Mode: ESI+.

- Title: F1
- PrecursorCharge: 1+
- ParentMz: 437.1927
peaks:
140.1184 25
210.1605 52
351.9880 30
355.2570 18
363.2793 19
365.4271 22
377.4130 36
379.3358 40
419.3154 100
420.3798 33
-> Ion formula probably C24H30NaO6+. A better scan would help confirm this. RT 543 s.

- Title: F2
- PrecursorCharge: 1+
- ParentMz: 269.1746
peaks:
109.1011 5 = C8H13+ (C7H12O4 lost)
128.9536 5
135.0805 6 = C9H11O+ (C6H14O3 lost)
137.0962 6 = C9H13O+ (C6H12O3 lost)
151.1483 6 = C11H19+ (C4H6O4 lost)
191.1434 6 = C13H19O+ (C2H6O3 lost)
193.1591 10 = C13H21O+ (C2H4O3 lost)
195.1382 100 = C12H19O2+ (C3H6O2 lost)
237.1488 7 = C14H21O3+ (CH4O lost)
269.1733 13 = C15H25O4+ precursor
-> Ion C15H25O4+, likely [M+H]+ of C15H24O4; structure open. RT 552 s.

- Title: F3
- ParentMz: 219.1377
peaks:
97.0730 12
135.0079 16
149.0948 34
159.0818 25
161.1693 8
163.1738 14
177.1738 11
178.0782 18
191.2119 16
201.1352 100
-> The ion is C14H19O2+. A better scan would help confirm this. Much of the strong signal is not assigned to this ion. RT 548 s.

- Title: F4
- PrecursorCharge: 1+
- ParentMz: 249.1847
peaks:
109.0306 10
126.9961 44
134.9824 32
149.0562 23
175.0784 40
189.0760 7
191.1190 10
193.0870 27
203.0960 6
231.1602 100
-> The ion is C16H25O2+. A better scan would help confirm this. Much of the strong signal is not assigned to this ion. RT 519 s.

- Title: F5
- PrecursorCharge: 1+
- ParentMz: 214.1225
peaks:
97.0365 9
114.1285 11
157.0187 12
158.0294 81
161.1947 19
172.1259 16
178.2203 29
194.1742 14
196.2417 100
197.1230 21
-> The ion is C14H16NO+. A better scan would help confirm this. Much of the strong signal is not assigned to this ion. RT 550 s.

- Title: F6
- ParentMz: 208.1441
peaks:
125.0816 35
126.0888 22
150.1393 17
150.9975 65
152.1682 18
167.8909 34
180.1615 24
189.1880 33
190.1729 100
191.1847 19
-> The ion is C11H18N3O+. A better scan would help confirm this. Much of the strong signal is not assigned to this ion. RT 496 s.

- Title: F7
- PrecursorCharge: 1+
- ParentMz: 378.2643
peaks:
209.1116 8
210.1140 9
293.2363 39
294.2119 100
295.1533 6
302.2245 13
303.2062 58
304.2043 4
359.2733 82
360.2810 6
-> Ion formula probably C23H32N5+. Another ion of the same compound would help confirm this. RT 488 s.

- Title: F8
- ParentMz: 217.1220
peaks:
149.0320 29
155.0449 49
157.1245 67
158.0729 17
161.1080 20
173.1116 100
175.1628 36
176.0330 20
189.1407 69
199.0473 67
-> The ion is C14H17O2+. A better scan would help confirm this. Much of the strong signal is not assigned to this ion. RT 510 s.

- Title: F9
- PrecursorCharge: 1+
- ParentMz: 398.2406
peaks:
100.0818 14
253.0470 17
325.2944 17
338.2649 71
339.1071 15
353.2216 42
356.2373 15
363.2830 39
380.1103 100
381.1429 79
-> Neutral losses: CH3NO to 353.2216. RT 537 s.

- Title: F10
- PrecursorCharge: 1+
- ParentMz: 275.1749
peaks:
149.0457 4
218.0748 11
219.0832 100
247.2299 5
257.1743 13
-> Ion formula probably C16H23N2O2+. A better scan would help confirm this. Much of the strong signal is not assigned to this ion. RT 494 s.

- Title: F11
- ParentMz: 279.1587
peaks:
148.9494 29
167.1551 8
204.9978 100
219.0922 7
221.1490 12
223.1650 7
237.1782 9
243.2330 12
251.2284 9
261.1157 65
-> The ion is C16H23O4+. A better scan would help confirm this. Much of the strong signal is not assigned to this ion. RT 504 s.

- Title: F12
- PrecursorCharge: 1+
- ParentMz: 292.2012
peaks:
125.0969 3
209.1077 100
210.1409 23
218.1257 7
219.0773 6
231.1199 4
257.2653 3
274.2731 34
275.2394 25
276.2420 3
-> The ion is C16H26N3O2+. A better scan would help confirm this. Much of the strong signal is not assigned to this ion. RT 488 s.

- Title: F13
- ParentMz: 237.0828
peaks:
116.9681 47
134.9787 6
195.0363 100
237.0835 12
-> Reads as calcium adduct ion (CaC8H21O3S+). RT 524 s.

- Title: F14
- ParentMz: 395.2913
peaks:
128.9534 17
151.1494 4
225.1149 5 = C13H13N4+ (C10H22N2 lost)
267.1091 3
289.9692 4
327.2087 4
378.2666 100 = C23H32N5+ (NH3 lost)
-> Ion formula probably C23H35N6+. A better scan would help confirm this. RT 510 s.

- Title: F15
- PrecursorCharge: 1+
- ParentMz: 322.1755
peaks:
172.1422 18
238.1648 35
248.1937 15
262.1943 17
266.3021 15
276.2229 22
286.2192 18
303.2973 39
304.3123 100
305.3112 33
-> Ion formula probably C16H24N3O4+. A better scan would help confirm this. Much of the strong signal is not assigned to this ion. RT 507 s.

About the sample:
Source: Homo sapiens
Acquired on: LTQ Orbitrap Velos
Preparation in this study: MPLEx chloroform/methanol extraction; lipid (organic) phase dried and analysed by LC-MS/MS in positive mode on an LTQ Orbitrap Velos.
Run details: material: Calu-3 2B4 cells; time: 0 hours; treatment: mock infection; method: lipidomics, positive mode
Study: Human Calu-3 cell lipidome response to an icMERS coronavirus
